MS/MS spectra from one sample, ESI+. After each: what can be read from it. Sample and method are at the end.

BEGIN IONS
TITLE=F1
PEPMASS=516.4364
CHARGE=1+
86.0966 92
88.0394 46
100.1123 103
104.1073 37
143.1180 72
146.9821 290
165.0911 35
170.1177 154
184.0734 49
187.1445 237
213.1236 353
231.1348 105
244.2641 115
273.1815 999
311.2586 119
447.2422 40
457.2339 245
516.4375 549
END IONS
Fragments with one fitting formula: 170.1177 C9H16NO2+, 143.1180 C7H15N2O+, 100.1123 C6H14N+, 86.0966 C5H12N+. No formula scored well. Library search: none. Retention 5.3 min.

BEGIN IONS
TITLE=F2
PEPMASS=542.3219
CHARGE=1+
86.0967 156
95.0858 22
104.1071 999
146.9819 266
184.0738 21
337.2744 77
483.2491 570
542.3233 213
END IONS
Likely formula C26H50NO7P ([M+Na]+, ion C26H50NNaO7P+). Retention 5.6 min.
Peak assignments: 542.3233 C26H50NNaO7P+ (precursor); 483.2491 C23H41NaO7P+ loss of C3H9N; 337.2744 C21H37O3+; 146.9819 C2H5NaO4P+; 104.1071 C5H14NO+; 86.0967 C5H12N+

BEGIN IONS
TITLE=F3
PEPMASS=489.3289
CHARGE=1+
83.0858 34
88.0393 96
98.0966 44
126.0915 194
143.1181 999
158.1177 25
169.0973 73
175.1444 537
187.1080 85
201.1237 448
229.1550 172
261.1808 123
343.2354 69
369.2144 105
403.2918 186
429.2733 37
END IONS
Fragments with one fitting formula: 169.0973 C8H13N2O2+, 143.1181 C7H15N2O+, 126.0915 C7H12NO+, 88.0393 C3H6NO2+. Tentative formulas, best first: C23H45N4O7+ (98% of fragment height). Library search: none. Retention 5.8 min.

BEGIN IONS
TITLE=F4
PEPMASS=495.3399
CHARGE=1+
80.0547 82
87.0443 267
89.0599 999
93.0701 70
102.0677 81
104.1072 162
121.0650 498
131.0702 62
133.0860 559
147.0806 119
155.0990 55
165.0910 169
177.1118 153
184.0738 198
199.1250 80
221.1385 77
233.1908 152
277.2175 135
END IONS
Fragments with one fitting formula: 133.0860 C6H13O3+, 131.0702 C6H11O3+, 121.0650 C8H9O+, 104.1072 C5H14NO+, 93.0701 C7H9+, 89.0599 C4H9O2+, 87.0443 C4H7O2+. No formula scored well. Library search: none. Retention 6.0 min.

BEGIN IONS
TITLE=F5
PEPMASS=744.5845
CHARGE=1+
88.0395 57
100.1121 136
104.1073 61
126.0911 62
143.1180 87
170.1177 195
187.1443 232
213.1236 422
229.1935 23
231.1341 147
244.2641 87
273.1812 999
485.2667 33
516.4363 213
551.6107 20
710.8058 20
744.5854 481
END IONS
Fragments with one fitting formula: 170.1177 C9H16NO2+, 143.1180 C7H15N2O+, 104.1073 C5H14NO+, 100.1121 C6H14N+, 88.0395 C3H6NO2+. No formula scored well. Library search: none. Retention 6.1 min.

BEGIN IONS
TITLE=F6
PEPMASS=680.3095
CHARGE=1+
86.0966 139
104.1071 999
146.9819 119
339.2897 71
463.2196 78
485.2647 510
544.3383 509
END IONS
Fragments with one fitting formula: 104.1071 C5H14NO+, 86.0966 C5H12N+. No formula scored well. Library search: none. Retention 6.2 min.

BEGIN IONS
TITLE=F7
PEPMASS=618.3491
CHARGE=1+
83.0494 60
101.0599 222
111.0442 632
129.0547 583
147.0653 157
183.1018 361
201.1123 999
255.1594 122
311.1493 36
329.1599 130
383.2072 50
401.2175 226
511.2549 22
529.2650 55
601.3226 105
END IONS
Likely (AA-BD)3 cyclic, O=C1CCCCC(=O)OCCCCOC(=O)CCCCC(=O)OCCCCOC(=O)CCCCC(=O)OCCCCO1 (C30H48O12, [M+NH4]+). Retention 6.2 min.
Chance of each structure for C30H48O12 [M+NH4]+: (AA-BD)3 cyclic, O=C1CCCCC(=O)OCCCCOC(=O)CCCCC(=O)OCCCCOC(=O)CCCCC(=O)OCCCCO1, p=0.82; none of these, p=0.18
Peak assignments: 601.3226 C30H49O12+ loss of NH3; 529.2650 C26H41O11+ loss of C4H11NO; 401.2175 C20H33O8+; 383.2072 C20H31O7+; 329.1599 C16H25O7+; 255.1594 C14H23O4+; 201.1123 C10H17O4+; 183.1018 C10H15O3+; 147.0653 C6H11O4+; 129.0547 C6H9O3+; 111.0442 C6H7O2+; 101.0599 C5H9O2+; 83.0494 C5H7O+

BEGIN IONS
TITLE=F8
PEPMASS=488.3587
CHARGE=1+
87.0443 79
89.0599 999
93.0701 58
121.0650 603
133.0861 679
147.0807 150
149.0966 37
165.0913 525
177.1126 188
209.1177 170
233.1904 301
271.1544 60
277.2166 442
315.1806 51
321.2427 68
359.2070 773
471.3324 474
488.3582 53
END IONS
Likely CC(C)(C)CC(C)(C)c1ccc(OCCOCCOCCOCCOCCOCCO)cc1 (C26H46O7, [M+NH4]+). Retention 6.2 min.
Chance of each structure for C26H46O7 [M+NH4]+: CC(C)(C)CC(C)(C)c1ccc(OCCOCCOCCOCCOCCOCCO)cc1, p=0.78; none of these, p=0.22
Peak assignments: 488.3582 C26H50NO7+ (precursor); 471.3324 C26H47O7+ loss of NH3; 359.2070 C18H31O7+ (piece *c1ccc(OCCOCCOCCOCCOCCOCCO)cc1); 315.1806 C16H27O6+; 271.1544 C14H23O5+; 233.1904 C16H25O+ (piece *CCOc1ccc(C(C)(C)CC(C)(C)C)cc1); 209.1177 C12H17O3+; 165.0913 C10H13O2+; 147.0807 C10H11O+; 121.0650 C8H9O+; 93.0701 C7H9+; 87.0443 C4H7O2+

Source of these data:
Organism or sample type: Mus musculus
MS platform: Q Exactive
Material: feces
Study: IHCair BSH mouse fecal QE
